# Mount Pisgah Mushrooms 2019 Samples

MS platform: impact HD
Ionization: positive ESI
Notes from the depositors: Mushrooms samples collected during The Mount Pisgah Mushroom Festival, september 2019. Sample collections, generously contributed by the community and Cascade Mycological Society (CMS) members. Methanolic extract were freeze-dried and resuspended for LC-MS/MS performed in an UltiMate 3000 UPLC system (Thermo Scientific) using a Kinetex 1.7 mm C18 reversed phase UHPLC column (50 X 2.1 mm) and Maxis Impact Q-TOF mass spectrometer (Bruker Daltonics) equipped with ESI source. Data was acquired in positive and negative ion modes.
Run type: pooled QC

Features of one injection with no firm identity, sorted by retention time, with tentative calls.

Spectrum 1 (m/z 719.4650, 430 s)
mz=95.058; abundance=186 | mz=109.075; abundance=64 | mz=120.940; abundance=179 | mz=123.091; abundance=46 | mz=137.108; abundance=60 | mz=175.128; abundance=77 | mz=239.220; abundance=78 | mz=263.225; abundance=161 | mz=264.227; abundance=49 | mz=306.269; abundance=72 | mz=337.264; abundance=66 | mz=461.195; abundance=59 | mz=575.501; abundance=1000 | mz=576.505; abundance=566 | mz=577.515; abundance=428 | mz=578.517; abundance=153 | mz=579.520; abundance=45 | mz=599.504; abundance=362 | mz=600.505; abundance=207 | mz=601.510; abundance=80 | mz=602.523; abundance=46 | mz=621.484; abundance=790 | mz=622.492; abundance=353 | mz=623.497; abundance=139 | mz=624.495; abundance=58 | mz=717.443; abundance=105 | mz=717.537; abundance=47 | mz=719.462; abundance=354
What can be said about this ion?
Tentative composition C39H69NaO8P+. A better scan would help confirm this.

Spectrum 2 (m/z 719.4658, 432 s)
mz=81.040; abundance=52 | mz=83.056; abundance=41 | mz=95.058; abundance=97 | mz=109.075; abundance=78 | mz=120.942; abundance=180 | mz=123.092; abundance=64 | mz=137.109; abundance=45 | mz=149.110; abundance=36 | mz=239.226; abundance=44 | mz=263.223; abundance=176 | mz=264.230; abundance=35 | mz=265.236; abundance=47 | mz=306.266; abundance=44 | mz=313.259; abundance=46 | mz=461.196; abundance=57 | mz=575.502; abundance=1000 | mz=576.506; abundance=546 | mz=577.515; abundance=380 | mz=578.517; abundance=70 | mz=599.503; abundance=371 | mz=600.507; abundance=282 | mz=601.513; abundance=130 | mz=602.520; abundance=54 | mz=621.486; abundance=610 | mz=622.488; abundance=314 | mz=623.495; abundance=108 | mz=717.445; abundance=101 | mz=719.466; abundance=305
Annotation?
Tentative composition C39H69NaO8P+. A better scan would help confirm this.

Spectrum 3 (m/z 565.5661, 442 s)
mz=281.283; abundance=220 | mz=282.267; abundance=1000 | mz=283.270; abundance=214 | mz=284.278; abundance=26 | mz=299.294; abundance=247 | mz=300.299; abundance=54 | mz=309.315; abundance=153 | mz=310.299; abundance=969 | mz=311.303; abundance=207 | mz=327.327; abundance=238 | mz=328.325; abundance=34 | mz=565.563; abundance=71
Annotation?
Formula candidates: C36H73N2O2+, score 0.37. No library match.

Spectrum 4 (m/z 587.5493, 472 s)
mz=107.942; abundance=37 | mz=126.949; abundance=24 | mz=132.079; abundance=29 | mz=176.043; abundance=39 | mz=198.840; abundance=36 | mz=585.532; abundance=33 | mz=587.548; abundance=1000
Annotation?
Likely inorganic or metal-containing ion.

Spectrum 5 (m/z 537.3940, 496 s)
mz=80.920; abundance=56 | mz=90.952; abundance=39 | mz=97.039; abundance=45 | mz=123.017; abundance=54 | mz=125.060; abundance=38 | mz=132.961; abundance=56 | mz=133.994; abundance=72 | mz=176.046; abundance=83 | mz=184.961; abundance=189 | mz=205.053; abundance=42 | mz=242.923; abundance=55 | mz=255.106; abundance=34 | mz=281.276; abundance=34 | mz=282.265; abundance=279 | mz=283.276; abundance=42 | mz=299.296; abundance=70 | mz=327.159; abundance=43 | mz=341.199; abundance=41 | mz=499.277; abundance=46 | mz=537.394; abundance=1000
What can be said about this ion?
Fragments with one fitting formula: 125.060 C7H9O2+, 97.039 C4H5N2O+. No formula scored well. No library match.

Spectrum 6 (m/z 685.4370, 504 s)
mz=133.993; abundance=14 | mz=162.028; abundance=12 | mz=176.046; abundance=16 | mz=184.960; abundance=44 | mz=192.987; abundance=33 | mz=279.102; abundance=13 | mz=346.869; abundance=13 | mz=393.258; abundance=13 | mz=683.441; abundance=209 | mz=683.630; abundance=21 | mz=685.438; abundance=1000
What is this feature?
Tentative composition C42H63NaO4P+. This ion alone may not settle the call.

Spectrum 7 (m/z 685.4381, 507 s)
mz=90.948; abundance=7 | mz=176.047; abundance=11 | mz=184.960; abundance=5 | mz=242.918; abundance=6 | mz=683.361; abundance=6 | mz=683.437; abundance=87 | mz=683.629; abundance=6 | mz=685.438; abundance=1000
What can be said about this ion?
Composition C42H63NaO4P+; not identified further. This ion alone may not settle the call.

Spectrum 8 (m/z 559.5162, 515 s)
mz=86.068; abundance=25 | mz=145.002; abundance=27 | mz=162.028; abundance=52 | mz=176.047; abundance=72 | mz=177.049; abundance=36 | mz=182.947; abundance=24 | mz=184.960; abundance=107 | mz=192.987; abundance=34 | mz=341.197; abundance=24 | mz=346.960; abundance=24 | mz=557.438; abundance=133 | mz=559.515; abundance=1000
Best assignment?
Likely inorganic or metal-containing ion. A better scan would help confirm this.

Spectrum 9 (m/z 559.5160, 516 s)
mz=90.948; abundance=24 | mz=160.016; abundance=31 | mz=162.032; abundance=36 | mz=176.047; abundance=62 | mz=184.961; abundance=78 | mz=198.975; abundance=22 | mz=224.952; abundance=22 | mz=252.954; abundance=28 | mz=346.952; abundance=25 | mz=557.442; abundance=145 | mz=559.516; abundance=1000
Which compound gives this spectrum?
Likely inorganic or metal-containing ion. A better scan would help confirm this.

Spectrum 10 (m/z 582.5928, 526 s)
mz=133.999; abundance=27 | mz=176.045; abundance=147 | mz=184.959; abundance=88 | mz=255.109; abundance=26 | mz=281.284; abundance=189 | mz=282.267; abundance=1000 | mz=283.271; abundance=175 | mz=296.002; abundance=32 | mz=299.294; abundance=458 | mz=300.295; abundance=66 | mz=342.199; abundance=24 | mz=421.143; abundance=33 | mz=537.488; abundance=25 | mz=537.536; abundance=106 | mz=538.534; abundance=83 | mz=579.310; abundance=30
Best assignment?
Precursor loses C2H7N to 537.536. Formula candidates: C36H76N3O2+, score 0.13. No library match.

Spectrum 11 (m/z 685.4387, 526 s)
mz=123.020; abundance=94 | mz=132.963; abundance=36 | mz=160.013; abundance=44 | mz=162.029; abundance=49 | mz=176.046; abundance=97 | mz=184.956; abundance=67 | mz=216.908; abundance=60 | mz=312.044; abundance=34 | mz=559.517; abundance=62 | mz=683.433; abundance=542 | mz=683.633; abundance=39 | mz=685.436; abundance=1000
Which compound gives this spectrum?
Tentative composition C42H63NaO4P+. This ion alone may not settle the call.

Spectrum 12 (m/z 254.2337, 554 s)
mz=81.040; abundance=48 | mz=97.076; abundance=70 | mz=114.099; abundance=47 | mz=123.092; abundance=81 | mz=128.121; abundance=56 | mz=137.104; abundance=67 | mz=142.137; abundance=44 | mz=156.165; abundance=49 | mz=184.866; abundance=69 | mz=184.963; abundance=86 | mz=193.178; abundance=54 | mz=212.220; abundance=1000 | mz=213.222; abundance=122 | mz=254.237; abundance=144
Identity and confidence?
Fragments with one fitting formula: 123.092 C7H11N2+, 97.076 C5H9N2+. No formula scored well. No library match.

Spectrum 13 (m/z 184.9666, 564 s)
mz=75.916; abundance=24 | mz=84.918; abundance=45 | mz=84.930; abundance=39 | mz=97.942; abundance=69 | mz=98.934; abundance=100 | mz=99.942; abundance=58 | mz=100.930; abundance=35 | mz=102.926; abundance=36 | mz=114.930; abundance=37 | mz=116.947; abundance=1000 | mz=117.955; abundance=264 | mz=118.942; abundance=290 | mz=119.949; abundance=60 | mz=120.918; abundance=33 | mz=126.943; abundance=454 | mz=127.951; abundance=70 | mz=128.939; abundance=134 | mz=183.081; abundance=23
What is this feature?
Likely inorganic or metal-containing ion.
